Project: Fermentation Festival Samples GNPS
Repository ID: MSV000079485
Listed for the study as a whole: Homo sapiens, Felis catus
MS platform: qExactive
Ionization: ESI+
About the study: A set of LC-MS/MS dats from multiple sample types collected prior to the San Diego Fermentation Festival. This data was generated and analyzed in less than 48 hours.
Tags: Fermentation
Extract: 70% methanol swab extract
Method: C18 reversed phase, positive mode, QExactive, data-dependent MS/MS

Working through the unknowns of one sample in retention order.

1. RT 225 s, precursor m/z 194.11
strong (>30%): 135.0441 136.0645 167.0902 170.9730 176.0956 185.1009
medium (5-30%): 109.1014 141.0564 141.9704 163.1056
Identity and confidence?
No confident match or formula.

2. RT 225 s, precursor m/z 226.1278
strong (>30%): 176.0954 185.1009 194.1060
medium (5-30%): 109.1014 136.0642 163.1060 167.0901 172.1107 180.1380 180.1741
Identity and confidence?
Small ions: 109.1014 C8H13+.

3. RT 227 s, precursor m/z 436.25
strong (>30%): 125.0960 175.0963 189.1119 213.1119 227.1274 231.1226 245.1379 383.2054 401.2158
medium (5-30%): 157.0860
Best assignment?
Small ions: 157.0860 C8H13O3+, 125.0960 C8H13O+.

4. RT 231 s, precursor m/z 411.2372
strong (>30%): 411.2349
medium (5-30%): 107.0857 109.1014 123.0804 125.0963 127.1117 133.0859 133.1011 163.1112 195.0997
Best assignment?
Small ions: 133.1011 C10H13+, 133.0859 C6H13O3+, 127.1117 C8H15O+, 125.0963 C8H13O+, 123.0804 C8H11O+, 109.1014 C8H13+, 107.0857 C8H11+. Possible markers: 133.0859 (polyethylene glycol unit).

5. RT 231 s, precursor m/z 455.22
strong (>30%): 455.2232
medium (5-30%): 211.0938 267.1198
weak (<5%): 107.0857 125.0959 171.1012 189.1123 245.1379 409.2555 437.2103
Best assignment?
Small ions: 125.0959 C8H13O+, 107.0857 C8H11+.

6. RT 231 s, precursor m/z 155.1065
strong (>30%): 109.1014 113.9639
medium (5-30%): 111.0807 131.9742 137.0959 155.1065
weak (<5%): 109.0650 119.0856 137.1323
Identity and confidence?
Small ions: 137.0959 C9H13O+, 111.0807 C7H11O+, 109.1014 C8H13+.

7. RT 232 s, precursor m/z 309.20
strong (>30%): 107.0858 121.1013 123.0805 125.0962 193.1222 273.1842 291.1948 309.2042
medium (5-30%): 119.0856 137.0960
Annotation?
Small ions: 137.0960 C9H13O+, 125.0962 C8H13O+, 123.0805 C8H11O+, 121.1013 C9H13+, 119.0856 C9H11+, 107.0858 C8H11+.

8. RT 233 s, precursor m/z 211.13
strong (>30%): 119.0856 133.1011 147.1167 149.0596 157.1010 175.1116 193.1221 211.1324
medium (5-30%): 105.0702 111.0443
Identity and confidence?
No confident match or formula.

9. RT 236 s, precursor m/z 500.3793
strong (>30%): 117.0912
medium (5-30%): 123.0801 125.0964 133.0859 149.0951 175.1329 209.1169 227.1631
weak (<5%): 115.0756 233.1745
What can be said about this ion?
Small ions: 133.0859 C6H13O3+, 125.0964 C8H13O+, 117.0912 C6H13O2+. Possible markers: 133.0859 (polyethylene glycol unit).

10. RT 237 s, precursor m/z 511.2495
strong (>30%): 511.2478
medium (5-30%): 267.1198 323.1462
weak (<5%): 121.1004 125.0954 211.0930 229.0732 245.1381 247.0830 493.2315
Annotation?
No annotation.

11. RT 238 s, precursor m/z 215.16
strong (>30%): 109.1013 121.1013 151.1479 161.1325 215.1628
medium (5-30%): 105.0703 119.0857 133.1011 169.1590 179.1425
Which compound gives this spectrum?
No annotation.

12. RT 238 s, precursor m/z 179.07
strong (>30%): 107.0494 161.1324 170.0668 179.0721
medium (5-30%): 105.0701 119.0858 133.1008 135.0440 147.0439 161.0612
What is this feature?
Small ions: 119.0858 C9H11+, 107.0494 C7H7O+, 105.0701 C8H9+.

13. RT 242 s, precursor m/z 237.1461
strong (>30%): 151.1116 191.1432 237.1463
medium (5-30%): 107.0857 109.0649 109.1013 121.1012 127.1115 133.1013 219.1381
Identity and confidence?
Small ions: 127.1115 C8H15O+, 109.1013 C8H13+.

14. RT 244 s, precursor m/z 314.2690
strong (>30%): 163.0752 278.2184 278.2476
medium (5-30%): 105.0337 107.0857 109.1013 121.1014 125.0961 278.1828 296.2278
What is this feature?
Small ions: 125.0961 C8H13O+, 109.1013 C8H13+, 107.0857 C8H11+.

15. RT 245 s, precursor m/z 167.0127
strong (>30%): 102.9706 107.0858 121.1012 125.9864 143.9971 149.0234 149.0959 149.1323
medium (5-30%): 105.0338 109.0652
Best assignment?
Unassigned.

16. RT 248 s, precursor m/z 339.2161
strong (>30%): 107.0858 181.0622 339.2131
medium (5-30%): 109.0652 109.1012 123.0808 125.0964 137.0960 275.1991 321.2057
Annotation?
Small ions: 137.0960 C9H13O+, 125.0964 C8H13O+, 123.0808 C8H11O+, 109.1012 C8H13+, 109.0652 C7H9O+, 107.0858 C8H11+.

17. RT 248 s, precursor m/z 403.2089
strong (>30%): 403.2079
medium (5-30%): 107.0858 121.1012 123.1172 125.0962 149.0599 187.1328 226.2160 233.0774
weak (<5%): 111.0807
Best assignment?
Small ions: 125.0962 C8H13O+, 123.1172 C9H15+, 121.1012 C9H13+, 111.0807 C7H11O+, 107.0858 C8H11+.

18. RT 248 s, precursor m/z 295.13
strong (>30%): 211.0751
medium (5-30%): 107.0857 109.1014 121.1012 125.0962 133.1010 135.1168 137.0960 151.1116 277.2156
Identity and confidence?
Small ions: 151.1116 C10H15O+, 137.0960 C9H13O+, 135.1168 C10H15+, 133.1010 C10H13+, 125.0962 C8H13O+, 121.1012 C9H13+, 109.1014 C8H13+, 107.0857 C8H11+.

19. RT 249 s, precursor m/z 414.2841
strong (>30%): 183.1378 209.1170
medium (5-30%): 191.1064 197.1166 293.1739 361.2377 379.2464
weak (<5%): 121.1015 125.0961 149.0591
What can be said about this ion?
No annotation.

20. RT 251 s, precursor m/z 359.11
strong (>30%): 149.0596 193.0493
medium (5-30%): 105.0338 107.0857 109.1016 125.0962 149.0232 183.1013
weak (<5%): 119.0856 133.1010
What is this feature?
Small ions: 125.0962 C8H13O+, 109.1016 C8H13+, 107.0857 C8H11+.

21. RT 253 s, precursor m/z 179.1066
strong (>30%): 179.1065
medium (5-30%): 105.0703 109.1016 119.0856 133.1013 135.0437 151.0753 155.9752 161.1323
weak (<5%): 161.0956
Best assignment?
Small ions: 133.1013 C10H13+, 119.0856 C9H11+, 109.1016 C8H13+, 105.0703 C8H9+.

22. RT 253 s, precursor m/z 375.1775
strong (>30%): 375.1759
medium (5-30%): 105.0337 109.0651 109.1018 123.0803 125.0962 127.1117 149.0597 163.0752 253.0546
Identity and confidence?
Small ions: 127.1117 C8H15O+, 125.0962 C8H13O+, 123.0803 C8H11O+, 109.1018 C8H13+, 109.0651 C7H9O+.

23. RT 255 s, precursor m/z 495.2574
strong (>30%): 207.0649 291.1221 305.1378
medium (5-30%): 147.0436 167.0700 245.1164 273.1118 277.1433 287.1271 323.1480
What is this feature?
No confident match or formula.

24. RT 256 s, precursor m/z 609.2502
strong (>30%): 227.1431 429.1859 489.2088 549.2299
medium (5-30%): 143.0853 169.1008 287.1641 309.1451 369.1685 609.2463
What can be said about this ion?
Small ions: 169.1008 C13H13+, 143.0853 C11H11+.

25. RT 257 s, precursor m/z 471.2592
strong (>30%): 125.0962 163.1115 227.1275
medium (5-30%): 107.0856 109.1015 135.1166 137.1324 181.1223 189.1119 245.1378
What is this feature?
Small ions: 163.1115 C11H15O+, 137.1324 C10H17+, 135.1166 C10H15+, 125.0962 C8H13O+, 109.1015 C8H13+, 107.0856 C8H11+.

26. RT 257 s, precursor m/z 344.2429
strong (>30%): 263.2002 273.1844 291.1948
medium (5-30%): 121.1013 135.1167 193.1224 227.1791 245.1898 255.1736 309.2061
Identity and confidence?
Small ions: 135.1167 C10H15+, 121.1013 C9H13+.

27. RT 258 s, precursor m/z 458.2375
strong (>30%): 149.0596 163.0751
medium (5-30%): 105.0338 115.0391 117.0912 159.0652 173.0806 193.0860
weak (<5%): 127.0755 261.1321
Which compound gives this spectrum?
Small ions: 117.0912 C6H13O2+, 115.0391 C5H7O3+.

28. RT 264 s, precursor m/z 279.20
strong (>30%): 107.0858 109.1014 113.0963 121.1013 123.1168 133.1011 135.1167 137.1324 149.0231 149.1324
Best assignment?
No annotation.

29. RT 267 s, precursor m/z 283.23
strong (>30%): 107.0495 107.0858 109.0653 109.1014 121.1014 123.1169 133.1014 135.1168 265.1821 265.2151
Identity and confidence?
No confident match or formula.

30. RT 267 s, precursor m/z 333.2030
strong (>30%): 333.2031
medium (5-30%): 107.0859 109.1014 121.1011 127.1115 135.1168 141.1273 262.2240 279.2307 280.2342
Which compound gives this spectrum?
Small ions: 141.1273 C9H17O+, 135.1168 C10H15+, 127.1115 C8H15O+, 121.1011 C9H13+, 109.1014 C8H13+, 107.0859 C8H11+.
